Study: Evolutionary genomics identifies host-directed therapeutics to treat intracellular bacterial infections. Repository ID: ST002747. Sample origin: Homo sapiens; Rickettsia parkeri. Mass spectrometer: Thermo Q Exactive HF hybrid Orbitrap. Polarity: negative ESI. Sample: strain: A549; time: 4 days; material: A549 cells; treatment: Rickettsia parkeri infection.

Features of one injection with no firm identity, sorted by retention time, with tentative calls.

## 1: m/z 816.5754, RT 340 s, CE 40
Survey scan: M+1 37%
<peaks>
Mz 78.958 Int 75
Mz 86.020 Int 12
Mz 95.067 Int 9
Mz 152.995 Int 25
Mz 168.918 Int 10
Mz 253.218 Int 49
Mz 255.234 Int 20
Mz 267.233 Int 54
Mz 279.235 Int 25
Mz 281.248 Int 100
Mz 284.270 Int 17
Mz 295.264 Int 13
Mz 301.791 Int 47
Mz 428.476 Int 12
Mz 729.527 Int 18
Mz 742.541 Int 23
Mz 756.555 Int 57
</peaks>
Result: Tentative composition C44H83NO10P-.

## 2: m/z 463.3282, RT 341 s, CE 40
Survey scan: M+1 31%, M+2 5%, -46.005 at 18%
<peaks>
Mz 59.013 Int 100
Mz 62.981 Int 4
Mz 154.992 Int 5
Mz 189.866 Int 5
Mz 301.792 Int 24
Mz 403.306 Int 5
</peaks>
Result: Tentative composition C24H47O8-. This scan alone may not settle the call.

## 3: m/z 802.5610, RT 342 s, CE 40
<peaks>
Mz 59.013 Int 32
Mz 78.958 Int 43
Mz 152.995 Int 16 <C3H6O5P->
Mz 168.043 Int 4 <C4H11NO4P->
Mz 253.217 Int 100 <C16H29O2->
Mz 255.233 Int 8 <C16H31O2->
Mz 279.232 Int 14 <C18H31O2->
Mz 281.249 Int 21 <C18H33O2->
Mz 283.265 Int 25 <C18H35O2->
Mz 295.265 Int 4 <C19H35O2->
Mz 297.280 Int 6 <C19H37O2->
Mz 301.802 Int 18
Mz 419.257 Int 9 <C21H40O6P->
Mz 492.346 Int 8 <C25H51NO6P->
Mz 701.515 Int 9
Mz 715.529 Int 8 <C40H76O8P- (C3H5NO2 lost)>
Mz 728.561 Int 61
</peaks>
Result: Likely the lipid PS 37:1 (C43H82NO10P, [M-H]-). Confidence 0.71. The spectrum may be mixed.

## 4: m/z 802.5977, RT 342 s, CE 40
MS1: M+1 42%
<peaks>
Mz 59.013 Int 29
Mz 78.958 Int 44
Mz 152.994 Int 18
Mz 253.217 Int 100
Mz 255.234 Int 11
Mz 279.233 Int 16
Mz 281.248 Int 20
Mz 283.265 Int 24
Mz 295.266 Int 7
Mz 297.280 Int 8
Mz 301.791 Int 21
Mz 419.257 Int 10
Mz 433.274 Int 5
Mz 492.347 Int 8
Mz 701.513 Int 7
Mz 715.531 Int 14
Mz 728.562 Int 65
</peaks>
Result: Likely the lipid PC O-34:2 (C42H82NO7P, [M+CH3COO]-).

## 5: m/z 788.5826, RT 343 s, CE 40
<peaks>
Mz 78.958 Int 89
Mz 96.969 Int 8 <H2O4P->
Mz 152.995 Int 58 <C3H6O5P->
Mz 253.217 Int 29 <C16H29O2->
Mz 279.233 Int 7 <C18H31O2->
Mz 281.248 Int 39 <C18H33O2->
Mz 283.264 Int 100 <C18H35O2->
Mz 301.809 Int 4
Mz 417.241 Int 7 <C21H38O6P->
Mz 419.256 Int 34 <C21H40O6P->
Mz 437.267 Int 9 <C21H42O7P->
Mz 701.514 Int 62
Mz 728.559 Int 20 <C41H79NO7P- (C2H4O2 lost)>
</peaks>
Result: Tentative composition C43H83NO9P-. Confidence 0.82. The spectrum may be mixed.

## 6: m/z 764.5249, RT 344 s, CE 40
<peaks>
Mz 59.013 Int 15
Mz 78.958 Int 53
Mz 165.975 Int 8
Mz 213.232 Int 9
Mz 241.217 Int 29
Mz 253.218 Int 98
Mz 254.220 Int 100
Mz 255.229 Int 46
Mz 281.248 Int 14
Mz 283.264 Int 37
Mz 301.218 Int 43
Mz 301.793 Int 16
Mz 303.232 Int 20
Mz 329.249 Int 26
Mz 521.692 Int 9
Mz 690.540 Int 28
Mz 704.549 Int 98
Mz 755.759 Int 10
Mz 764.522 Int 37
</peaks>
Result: Ion formula C43H75NO8P-; adduct and structure open. The spectrum may be mixed.

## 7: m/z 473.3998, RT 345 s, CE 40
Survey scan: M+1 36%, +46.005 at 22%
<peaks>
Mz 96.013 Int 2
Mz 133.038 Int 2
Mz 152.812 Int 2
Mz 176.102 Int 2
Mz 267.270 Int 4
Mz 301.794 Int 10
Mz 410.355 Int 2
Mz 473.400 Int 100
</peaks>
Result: Ion formula C31H53O3-; adduct and structure open. This scan alone may not settle the call.

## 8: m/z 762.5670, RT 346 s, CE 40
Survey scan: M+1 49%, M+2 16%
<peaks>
Mz 78.958 Int 16
Mz 241.219 Int 6
Mz 253.217 Int 100 <C16H29O2->
Mz 255.232 Int 7 <C16H31O2->
Mz 301.782 Int 11
Mz 466.331 Int 9
Mz 688.534 Int 7
Mz 702.545 Int 54 <C39H77NO7P- (C2H4O2 lost)>
</peaks>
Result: A weak lead: PC O-32:1, C40H80NO7P, [M+HCOO]-. Confidence 0.65.

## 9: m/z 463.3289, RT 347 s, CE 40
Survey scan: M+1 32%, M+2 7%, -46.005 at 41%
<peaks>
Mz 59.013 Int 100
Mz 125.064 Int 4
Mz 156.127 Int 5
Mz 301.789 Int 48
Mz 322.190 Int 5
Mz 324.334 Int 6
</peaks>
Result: Tentative composition C24H47O8-. This scan alone may not settle the call.

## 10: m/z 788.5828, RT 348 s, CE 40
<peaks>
Mz 78.958 Int 80
Mz 96.969 Int 7 <H2O4P->
Mz 152.995 Int 49 <C3H6O5P->
Mz 253.217 Int 24 <C16H29O2->
Mz 279.233 Int 24 <C18H31O2->
Mz 281.248 Int 32 <C18H33O2->
Mz 283.264 Int 100 <C18H35O2->
Mz 417.241 Int 11 <C21H38O6P->
Mz 419.257 Int 36
Mz 437.266 Int 8 <C21H42O7P->
Mz 701.512 Int 59 <C39H74O8P- (C4H9NO lost)>
Mz 728.561 Int 25 <C41H79NO7P- (C2H4O2 lost)>
</peaks>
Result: Tentative composition C43H83NO9P-. Confidence 0.82. The spectrum may be mixed.

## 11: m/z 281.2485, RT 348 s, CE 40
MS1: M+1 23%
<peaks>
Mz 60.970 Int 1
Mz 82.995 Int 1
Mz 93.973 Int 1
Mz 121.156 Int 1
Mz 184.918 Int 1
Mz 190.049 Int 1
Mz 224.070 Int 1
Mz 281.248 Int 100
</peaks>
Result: Tentative composition C18H33O2-. This scan alone may not settle the call.

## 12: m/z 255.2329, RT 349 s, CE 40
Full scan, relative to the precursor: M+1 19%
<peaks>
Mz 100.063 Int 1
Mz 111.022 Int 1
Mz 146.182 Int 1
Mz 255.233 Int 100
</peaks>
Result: Tentative composition C16H31O2-. Possibly formed in the source.

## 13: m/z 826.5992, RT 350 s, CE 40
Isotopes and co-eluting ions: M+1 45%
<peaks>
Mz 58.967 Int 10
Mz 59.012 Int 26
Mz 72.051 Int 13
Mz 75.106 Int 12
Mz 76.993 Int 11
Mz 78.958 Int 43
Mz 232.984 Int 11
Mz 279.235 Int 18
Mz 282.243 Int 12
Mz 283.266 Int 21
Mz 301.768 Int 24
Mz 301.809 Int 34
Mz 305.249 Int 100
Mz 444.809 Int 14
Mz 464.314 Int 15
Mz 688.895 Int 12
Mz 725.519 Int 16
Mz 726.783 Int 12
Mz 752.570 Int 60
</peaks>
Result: Tentative composition C46H85NO9P-.

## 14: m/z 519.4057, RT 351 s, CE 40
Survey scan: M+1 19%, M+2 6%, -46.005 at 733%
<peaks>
Mz 117.048 Int 17
Mz 232.122 Int 15
Mz 301.777 Int 51
Mz 473.400 Int 100 <C31H53O3- (CH2O2 lost)>
Mz 514.416 Int 15
</peaks>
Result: Tentative composition C32H55O5-. Confidence 0.81.

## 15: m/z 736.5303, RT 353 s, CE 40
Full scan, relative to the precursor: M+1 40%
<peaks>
Mz 78.958 Int 50
Mz 140.011 Int 16 <C2H7NO4P->
Mz 277.218 Int 21 <C18H29O2->
Mz 291.232 Int 57 <C19H31O2->
Mz 301.792 Int 16
Mz 303.232 Int 100 <C20H31O2->
Mz 317.249 Int 34 <C21H33O2->
Mz 331.266 Int 29
Mz 446.804 Int 9
Mz 450.299 Int 15 <C22H45NO6P->
Mz 538.460 Int 9 <C29H65NO5P- (C13H10O2 lost)>
Mz 736.530 Int 49 <precursor>
</peaks>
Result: Tentative composition C42H75NO7P-.

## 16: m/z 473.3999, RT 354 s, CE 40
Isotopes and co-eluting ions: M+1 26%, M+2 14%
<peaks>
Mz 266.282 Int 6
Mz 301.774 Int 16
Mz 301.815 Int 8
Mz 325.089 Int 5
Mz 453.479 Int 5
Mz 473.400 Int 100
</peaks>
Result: Tentative composition C31H53O3-. Another ion of the same compound would help confirm this.
